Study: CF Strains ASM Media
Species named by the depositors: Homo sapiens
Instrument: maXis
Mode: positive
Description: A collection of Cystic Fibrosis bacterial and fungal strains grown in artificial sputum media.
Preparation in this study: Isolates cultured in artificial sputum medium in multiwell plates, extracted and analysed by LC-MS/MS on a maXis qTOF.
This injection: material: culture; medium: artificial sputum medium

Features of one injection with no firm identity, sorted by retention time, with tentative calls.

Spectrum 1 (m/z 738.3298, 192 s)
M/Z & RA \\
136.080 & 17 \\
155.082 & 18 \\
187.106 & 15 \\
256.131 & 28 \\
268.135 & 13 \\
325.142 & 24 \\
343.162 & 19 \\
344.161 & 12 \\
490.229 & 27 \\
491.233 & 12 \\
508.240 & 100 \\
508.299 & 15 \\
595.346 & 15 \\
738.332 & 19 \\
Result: No confident formula. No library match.

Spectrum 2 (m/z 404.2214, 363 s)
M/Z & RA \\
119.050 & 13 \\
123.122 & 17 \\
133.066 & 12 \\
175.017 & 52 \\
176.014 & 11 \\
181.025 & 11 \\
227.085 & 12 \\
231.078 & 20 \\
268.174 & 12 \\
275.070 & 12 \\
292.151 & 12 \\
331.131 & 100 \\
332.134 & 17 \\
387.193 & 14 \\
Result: Mass differences fit NH3 to 387.193. Ranked ion formulas (unconfirmed): C18H34N3O5S+, score 0.54. If right, neutral C18H33N3O5S, [M+H]+. Assuming C18H34N3O5S+: fragments: 387.193 C18H31N2O5S+, 331.131 C14H23N2O5S+, 231.078 C9H15N2O3S+, 119.050 C8H7O+. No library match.

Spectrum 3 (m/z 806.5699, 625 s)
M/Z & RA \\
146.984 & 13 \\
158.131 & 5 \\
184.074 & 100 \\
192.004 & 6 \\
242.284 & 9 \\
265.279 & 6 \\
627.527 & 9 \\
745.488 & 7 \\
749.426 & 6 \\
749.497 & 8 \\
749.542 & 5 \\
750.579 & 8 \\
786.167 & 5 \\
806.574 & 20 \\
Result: Fragment formulas: 750.579 C44H81NO6P+, 242.284 C16H36N+, 184.074 C5H15NO4P+, 146.984 C4H4O4P+. Likely the lipid PC 38:6 (C46H80NO8P, [M+H]+). (p = 0.74)

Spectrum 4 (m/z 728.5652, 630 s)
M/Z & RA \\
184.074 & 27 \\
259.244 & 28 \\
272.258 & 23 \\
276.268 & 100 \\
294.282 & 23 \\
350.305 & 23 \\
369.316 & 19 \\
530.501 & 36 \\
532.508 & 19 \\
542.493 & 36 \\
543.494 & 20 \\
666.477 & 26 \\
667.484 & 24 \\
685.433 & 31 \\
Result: Main product ions: 276.268 C19H34N+, 259.244 C19H31+. Tentative composition C41H78NO9+. (p = 0.81)
